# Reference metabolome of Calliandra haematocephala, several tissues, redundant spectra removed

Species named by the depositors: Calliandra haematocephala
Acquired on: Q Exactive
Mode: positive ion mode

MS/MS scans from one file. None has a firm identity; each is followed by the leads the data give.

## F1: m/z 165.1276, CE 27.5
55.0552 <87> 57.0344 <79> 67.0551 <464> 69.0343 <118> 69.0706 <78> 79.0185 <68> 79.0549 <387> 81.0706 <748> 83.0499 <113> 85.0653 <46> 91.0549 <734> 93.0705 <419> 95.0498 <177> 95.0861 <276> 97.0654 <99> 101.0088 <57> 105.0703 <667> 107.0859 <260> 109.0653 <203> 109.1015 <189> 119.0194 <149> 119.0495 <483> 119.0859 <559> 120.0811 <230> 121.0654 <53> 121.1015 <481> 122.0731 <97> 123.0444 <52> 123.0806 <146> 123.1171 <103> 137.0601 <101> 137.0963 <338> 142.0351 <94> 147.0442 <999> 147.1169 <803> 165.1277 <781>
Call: Neutral losses: H2O to 147.1169, C2H4 to 137.0963, C2H6O to 119.0859, C4H8 to 109.0653. By mass alone: 147.1169 C11H15+, 137.0963 C9H13O+, 123.1171 C9H15+, 123.0806 C8H11O+, 121.1015 C9H13+, 121.0654 C8H9O+, 120.0811 C8H10N+, 119.0859 C9H11+, 109.1015 C8H13+, 109.0653 C7H9O+, 107.0859 C8H11+, 105.0703 C8H9+, 97.0654 C6H9O+, 95.0861 C7H11+, 95.0498 C6H7O+, 93.0705 C7H9+, 91.0549 C7H7+.

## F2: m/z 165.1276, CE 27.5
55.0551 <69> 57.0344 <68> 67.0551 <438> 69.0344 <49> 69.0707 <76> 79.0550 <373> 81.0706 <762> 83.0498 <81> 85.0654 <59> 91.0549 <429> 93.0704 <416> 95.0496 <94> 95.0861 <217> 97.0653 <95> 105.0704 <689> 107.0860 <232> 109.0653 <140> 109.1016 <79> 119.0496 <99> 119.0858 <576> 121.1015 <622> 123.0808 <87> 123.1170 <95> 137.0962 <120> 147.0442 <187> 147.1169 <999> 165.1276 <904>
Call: Likely formula C11H16O ([M+H]+, ion C11H17O+). Class: Organooxygen compounds.
Peak assignments: 165.1276 C11H17O+ precursor | 147.1169 C11H15+ (loss of H2O) | 137.0962 C9H13O+ (loss of C2H4) | 123.1170 C9H15+ (loss of C2H2O) | 123.0808 C8H11O+ (loss of C3H6) | 121.1015 C9H13+ (loss of C2H4O) | 119.0858 C9H11+ (loss of C2H6O) | 109.1016 C8H13+ (loss of C3H4O) | 109.0653 C7H9O+ (loss of C4H8) | 107.0860 C8H11+ (loss of C3H6O) | 105.0704 C8H9+ (loss of C3H8O) | 97.0653 C6H9O+ (loss of C5H8) | 95.0861 C7H11+ (loss of C4H6O) | 95.0496 C6H7O+ (loss of C5H10) | 93.0704 C7H9+ (loss of C4H8O) | 91.0549 C7H7+ (loss of C4H10O) | 85.0654 C5H9O+ (loss of C6H8) | 83.0498 C5H7O+ (loss of C6H10) | 81.0706 C6H9+ (loss of C5H8O) | 79.0550 C6H7+ (loss of C5H10O) | 69.0707 C5H9+ (loss of C6H8O) | 69.0344 C4H5O+ (loss of C7H12) | 67.0551 C5H7+ (loss of C6H10O) | 57.0344 C3H5O+ (loss of C8H12) | 55.0551 C4H7+ (loss of C7H10O)
Chance of each structure for C11H16O [M+H]+: bicyclo[5.3.1]undec-7-en-2-one, O=C1CCCCC2=CCCC1C2: 0.10 | none of these: 0.90

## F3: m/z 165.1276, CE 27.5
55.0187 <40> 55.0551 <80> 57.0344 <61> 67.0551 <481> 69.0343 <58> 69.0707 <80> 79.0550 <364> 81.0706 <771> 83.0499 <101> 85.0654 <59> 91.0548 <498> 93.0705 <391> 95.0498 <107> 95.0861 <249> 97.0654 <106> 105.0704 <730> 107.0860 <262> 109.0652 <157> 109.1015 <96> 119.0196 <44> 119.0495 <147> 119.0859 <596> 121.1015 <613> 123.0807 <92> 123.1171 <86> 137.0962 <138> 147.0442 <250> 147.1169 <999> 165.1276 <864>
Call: Likely formula C11H16O ([M+H]+, ion C11H17O+). Class: Organooxygen compounds.
Peak assignments: 165.1276 C11H17O+ precursor | 147.1169 C11H15+ (loss of H2O) | 137.0962 C9H13O+ (loss of C2H4) | 123.1171 C9H15+ (loss of C2H2O) | 123.0807 C8H11O+ (loss of C3H6) | 121.1015 C9H13+ (loss of C2H4O) | 119.0859 C9H11+ (loss of C2H6O) | 109.1015 C8H13+ (loss of C3H4O) | 109.0652 C7H9O+ (loss of C4H8) | 107.0860 C8H11+ (loss of C3H6O) | 105.0704 C8H9+ (loss of C3H8O) | 97.0654 C6H9O+ (loss of C5H8) | 95.0861 C7H11+ (loss of C4H6O) | 95.0498 C6H7O+ (loss of C5H10) | 93.0705 C7H9+ (loss of C4H8O) | 91.0548 C7H7+ (loss of C4H10O) | 85.0654 C5H9O+ (loss of C6H8) | 83.0499 C5H7O+ (loss of C6H10) | 81.0706 C6H9+ (loss of C5H8O) | 79.0550 C6H7+ (loss of C5H10O) | 69.0707 C5H9+ (loss of C6H8O) | 69.0343 C4H5O+ (loss of C7H12) | 67.0551 C5H7+ (loss of C6H10O) | 57.0344 C3H5O+ (loss of C8H12) | 55.0551 C4H7+ (loss of C7H10O) | 55.0187 C3H3O+ (loss of C8H14)
Chance of each structure for C11H16O [M+H]+: bicyclo[5.3.1]undec-7-en-2-one, O=C1CCCCC2=CCCC1C2: 0.10 | none of these: 0.90

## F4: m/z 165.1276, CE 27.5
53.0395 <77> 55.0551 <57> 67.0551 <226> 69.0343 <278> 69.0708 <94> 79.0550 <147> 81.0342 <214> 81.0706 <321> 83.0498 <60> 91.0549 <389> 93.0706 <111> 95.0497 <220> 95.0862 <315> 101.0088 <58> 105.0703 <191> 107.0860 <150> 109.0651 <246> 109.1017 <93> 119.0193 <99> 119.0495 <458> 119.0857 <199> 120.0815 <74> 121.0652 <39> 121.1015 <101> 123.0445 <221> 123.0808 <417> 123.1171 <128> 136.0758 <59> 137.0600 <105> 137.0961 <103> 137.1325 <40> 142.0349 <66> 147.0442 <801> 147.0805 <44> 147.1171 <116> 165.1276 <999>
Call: Composition C11H17O+; not identified further.
Peak assignments: 165.1276 C11H17O+ precursor | 147.1171 C11H15+ (loss of H2O) | 137.1325 C10H17+ (loss of CO) | 137.0961 C9H13O+ (loss of C2H4) | 123.1171 C9H15+ (loss of C2H2O) | 123.0808 C8H11O+ (loss of C3H6) | 121.1015 C9H13+ (loss of C2H4O) | 121.0652 C8H9O+ (loss of C3H8) | 119.0857 C9H11+ (loss of C2H6O) | 109.1017 C8H13+ (loss of C3H4O) | 109.0651 C7H9O+ (loss of C4H8) | 107.0860 C8H11+ (loss of C3H6O) | 105.0703 C8H9+ (loss of C3H8O) | 95.0862 C7H11+ (loss of C4H6O) | 95.0497 C6H7O+ (loss of C5H10) | 93.0706 C7H9+ (loss of C4H8O) | 91.0549 C7H7+ (loss of C4H10O) | 83.0498 C5H7O+ (loss of C6H10) | 81.0706 C6H9+ (loss of C5H8O) | 81.0342 C5H5O+ (loss of C6H12) | 79.0550 C6H7+ (loss of C5H10O) | 69.0708 C5H9+ (loss of C6H8O) | 69.0343 C4H5O+ (loss of C7H12) | 67.0551 C5H7+ (loss of C6H10O) | 55.0551 C4H7+ (loss of C7H10O) | 53.0395 C4H5+ (loss of C7H12O)

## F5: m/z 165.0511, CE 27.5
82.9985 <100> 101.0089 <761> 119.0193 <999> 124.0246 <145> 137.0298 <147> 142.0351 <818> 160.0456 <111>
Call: Reads as magnesium adduct ion (MgC6H9N2O2+).

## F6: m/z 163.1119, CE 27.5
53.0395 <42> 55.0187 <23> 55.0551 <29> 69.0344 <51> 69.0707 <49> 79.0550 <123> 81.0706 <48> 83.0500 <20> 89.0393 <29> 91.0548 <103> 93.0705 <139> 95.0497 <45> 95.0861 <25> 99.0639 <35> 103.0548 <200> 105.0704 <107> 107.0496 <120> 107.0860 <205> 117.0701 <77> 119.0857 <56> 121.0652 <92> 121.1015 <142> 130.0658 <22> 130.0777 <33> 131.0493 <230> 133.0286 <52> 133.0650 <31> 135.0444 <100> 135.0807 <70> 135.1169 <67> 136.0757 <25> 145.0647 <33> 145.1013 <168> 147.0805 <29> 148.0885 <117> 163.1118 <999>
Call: Composition C11H15O+; not identified further.
Peak assignments: 163.1118 C11H15O+ precursor | 148.0885 C10H12O+• | 147.0805 C10H11O+ (loss of CH4) | 145.1013 C11H13+ (loss of H2O) | 135.1169 C10H15+ (loss of CO) | 135.0807 C9H11O+ (loss of C2H4) | 133.0650 C9H9O+ (loss of C2H6) | 130.0777 C10H10+• | 121.1015 C9H13+ (loss of C2H2O) | 121.0652 C8H9O+ (loss of C3H6) | 119.0857 C9H11+ (loss of C2H4O) | 117.0701 C9H9+ (loss of C2H6O) | 107.0860 C8H11+ (loss of C3H4O) | 107.0496 C7H7O+ (loss of C4H8) | 105.0704 C8H9+ (loss of C3H6O) | 103.0548 C8H7+ (loss of C3H8O) | 95.0861 C7H11+ (loss of C4H4O) | 95.0497 C6H7O+ (loss of C5H8) | 93.0705 C7H9+ (loss of C4H6O) | 91.0548 C7H7+ (loss of C4H8O) | 89.0393 C7H5+ (loss of C4H10O) | 83.0500 C5H7O+ (loss of C6H8) | 81.0706 C6H9+ (loss of C5H6O) | 79.0550 C6H7+ (loss of C5H8O) | 69.0707 C5H9+ (loss of C6H6O) | 69.0344 C4H5O+ (loss of C7H10) | 55.0551 C4H7+ (loss of C7H8O) | 55.0187 C3H3O+ (loss of C8H12) | 53.0395 C4H5+ (loss of C7H10O)
Chance of each structure for C11H16O2 [M+H-H2O]+: Dihydroactinidiolide, CC1(C)CCCC2(C)OC(=O)C=C12: 0.04 | 3-hydroxy-3,7-dimethyl-2,3a,4,7a-tetrahydro-1H-inden-5-one, CC1=CC(=O)CC2C1CCC2(C)O: 0.04 | CCC(O)C=CC=CC=CC(C)=O (in silico): 0.03 | none of these: 0.89

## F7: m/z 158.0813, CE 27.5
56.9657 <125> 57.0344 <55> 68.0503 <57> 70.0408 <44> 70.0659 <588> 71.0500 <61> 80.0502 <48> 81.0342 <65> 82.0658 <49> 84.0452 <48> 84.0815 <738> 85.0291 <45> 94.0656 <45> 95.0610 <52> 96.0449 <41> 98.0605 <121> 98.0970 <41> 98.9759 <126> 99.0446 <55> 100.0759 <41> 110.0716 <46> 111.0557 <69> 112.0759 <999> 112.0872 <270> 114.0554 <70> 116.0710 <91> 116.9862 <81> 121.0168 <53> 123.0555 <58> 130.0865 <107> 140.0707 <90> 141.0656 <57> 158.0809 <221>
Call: Likely formula C7H11NO3 ([M+H]+, ion C7H12NO3+).
Peak assignments: 158.0809 C7H12NO3+ precursor | 140.0707 C7H10NO2+ (loss of H2O) | 130.0865 C6H12NO2+ (loss of CO) | 116.0710 C5H10NO2+ (loss of C2H2O) | 114.0554 C5H8NO2+ (loss of C2H4O) | 112.0759 C6H10NO+ (loss of CH2O2) | 100.0759 C5H10NO+ (loss of C2H2O2) | 99.0446 C5H7O2+ (loss of C2H5NO) | 98.0605 C5H8NO+ (loss of C2H4O2) | 96.0449 C5H6NO+ (loss of C2H6O2) | 94.0656 C6H8N+ (loss of CH2O2 + H2O) | 85.0291 C4H5O2+ (loss of C3H7NO) | 84.0815 C5H10N+ (loss of C2H2O3) | 84.0452 C4H6NO+ (loss of C3H6O2) | 82.0658 C5H8N+ (loss of C2H4O3) | 81.0342 C5H5O+ (loss of C2H7NO2) | 80.0502 C5H6N+ (loss of C2H6O3) | 71.0500 C4H7O+ (loss of C3H5NO2) | 70.0659 C4H8N+ (loss of C3H4O3) | 68.0503 C4H6N+ (loss of C3H6O3) | 57.0344 C3H5O+ (loss of C4H7NO2)
Chance of each structure for C7H11NO3 [M+H]+: N-acetylproline, CC(=O)N1CCCC1C(=O)O: 0.15 | none of these: 0.85

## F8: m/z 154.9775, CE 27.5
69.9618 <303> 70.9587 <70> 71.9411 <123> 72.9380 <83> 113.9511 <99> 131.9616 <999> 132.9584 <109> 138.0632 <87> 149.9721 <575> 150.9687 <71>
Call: Reads as inorganic or metal-containing ion.

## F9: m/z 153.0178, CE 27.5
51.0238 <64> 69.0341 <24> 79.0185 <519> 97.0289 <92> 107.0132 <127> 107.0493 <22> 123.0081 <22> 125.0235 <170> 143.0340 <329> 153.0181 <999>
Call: Likely Gallic acid, O=C(O)c1cc(O)c(O)c(O)c1 (C7H6O5, [M+H-H2O]+). Class: Benzene and substituted derivatives.
Peak assignments: 153.0181 C7H5O4+ precursor | 125.0235 C6H5O3+ (loss of CO) | 97.0289 C5H5O2+ (loss of C2O2) | 79.0185 C5H3O+ (loss of C2H2O3) | 69.0341 C4H5O+ (loss of C3O3) | 51.0238 C4H3+ (loss of C3H2O4)
Chance of each structure for C7H6O5 [M+H-H2O]+: Gallic acid, O=C(O)c1cc(O)c(O)c(O)c1: 0.78 | none of these: 0.22

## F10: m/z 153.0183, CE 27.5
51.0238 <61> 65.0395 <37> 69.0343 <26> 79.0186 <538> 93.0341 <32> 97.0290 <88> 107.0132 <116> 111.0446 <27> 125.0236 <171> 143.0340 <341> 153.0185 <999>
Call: Likely Gallic acid, O=C(O)c1cc(O)c(O)c(O)c1 (C7H6O5, [M+H-H2O]+). Class: Benzene and substituted derivatives.
Peak assignments: 153.0185 C7H5O4+ precursor | 125.0236 C6H5O3+ (loss of CO) | 97.0290 C5H5O2+ (loss of C2O2) | 79.0186 C5H3O+ (loss of C2H2O3) | 69.0343 C4H5O+ (loss of C3O3) | 65.0395 C5H5+ (loss of C2O4) | 51.0238 C4H3+ (loss of C3H2O4)
Chance of each structure for C7H6O5 [M+H-H2O]+: Gallic acid, O=C(O)c1cc(O)c(O)c(O)c1: 0.78 | none of these: 0.22

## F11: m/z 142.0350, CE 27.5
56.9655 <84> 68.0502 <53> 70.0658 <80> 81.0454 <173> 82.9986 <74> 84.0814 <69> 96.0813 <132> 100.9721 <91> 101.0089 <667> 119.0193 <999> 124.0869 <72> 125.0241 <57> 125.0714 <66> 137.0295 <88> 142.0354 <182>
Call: No confident match or formula.

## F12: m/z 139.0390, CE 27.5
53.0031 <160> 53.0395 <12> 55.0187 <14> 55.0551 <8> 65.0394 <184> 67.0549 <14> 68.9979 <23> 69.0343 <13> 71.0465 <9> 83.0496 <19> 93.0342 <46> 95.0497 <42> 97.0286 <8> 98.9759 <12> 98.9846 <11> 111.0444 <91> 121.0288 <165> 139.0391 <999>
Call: Likely formula C7H6O3 ([M+H]+, ion C7H7O3+).
Peak assignments: 139.0391 C7H7O3+ precursor | 121.0288 C7H5O2+ (loss of H2O) | 111.0444 C6H7O2+ (loss of CO) | 97.0286 C5H5O2+ (loss of C2H2O) | 95.0497 C6H7O+ (loss of CO2) | 93.0342 C6H5O+ (loss of CH2O2) | 83.0496 C5H7O+ (loss of C2O2) | 69.0343 C4H5O+ (loss of C3H2O2) | 68.9979 C3HO2+ (loss of C4H6O) | 67.0549 C5H7+ (loss of C2O3) | 65.0394 C5H5+ (loss of C2H2O3) | 55.0551 C4H7+ (loss of C3O3) | 55.0187 C3H3O+ (loss of C4H4O2) | 53.0395 C4H5+ (loss of C3H2O3) | 53.0031 C3HO+ (loss of C4H6O2)
Chance of each structure for C7H6O3 [M+H]+: 3,6-dihydroxycyclohepta-2,4,6-trien-1-one, O=c1cc(O)ccc(O)c1: 0.06 | 2-ethenyl-3-hydroxypyran-4-one, C=Cc1occc(=O)c1O: 0.05 | Cc1occc(=O)c1C=O (in silico): 0.04 | none of these: 0.85

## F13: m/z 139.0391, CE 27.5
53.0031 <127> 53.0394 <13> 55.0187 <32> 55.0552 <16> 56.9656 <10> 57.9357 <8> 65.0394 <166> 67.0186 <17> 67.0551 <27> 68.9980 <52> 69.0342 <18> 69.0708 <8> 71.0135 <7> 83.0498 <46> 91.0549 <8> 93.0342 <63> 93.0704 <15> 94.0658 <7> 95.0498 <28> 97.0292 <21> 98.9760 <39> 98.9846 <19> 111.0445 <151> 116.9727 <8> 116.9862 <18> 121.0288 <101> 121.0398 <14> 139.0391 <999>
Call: Likely formula C7H6O3 ([M+H]+, ion C7H7O3+).
Peak assignments: 139.0391 C7H7O3+ precursor | 121.0288 C7H5O2+ (loss of H2O) | 111.0445 C6H7O2+ (loss of CO) | 97.0292 C5H5O2+ (loss of C2H2O) | 95.0498 C6H7O+ (loss of CO2) | 93.0342 C6H5O+ (loss of CH2O2) | 83.0498 C5H7O+ (loss of C2O2) | 71.0135 C3H3O2+ (loss of C4H4O) | 69.0342 C4H5O+ (loss of C3H2O2) | 68.9980 C3HO2+ (loss of C4H6O) | 67.0551 C5H7+ (loss of C2O3) | 67.0186 C4H3O+ (loss of C3H4O2) | 65.0394 C5H5+ (loss of C2H2O3) | 55.0552 C4H7+ (loss of C3O3) | 55.0187 C3H3O+ (loss of C4H4O2) | 53.0394 C4H5+ (loss of C3H2O3) | 53.0031 C3HO+ (loss of C4H6O2)
Chance of each structure for C7H6O3 [M+H]+: 3,6-dihydroxycyclohepta-2,4,6-trien-1-one, O=c1cc(O)ccc(O)c1: 0.06 | 2-ethenyl-3-hydroxypyran-4-one, C=Cc1occc(=O)c1O: 0.05 | Cc1occc(=O)c1C=O (in silico): 0.04 | none of these: 0.85

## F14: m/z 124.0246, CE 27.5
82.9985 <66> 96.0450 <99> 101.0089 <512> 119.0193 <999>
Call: Reads as magnesium adduct ion (MgC4H6NO2+).

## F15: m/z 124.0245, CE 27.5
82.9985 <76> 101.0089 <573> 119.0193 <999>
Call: Reads as magnesium adduct ion (MgC4H6NO2+).

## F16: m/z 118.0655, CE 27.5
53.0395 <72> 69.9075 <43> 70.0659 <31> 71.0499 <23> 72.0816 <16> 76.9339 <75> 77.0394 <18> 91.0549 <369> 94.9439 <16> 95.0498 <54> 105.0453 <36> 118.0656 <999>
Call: Tentative composition C8H8N+. The call may need more than this one scan.
Peak assignments: 118.0656 C8H8N+ precursor | 91.0549 C7H7+ (loss of HCN) | 77.0394 C6H5+ (loss of C2H3N) | 53.0395 C4H5+ (loss of C4H3N)
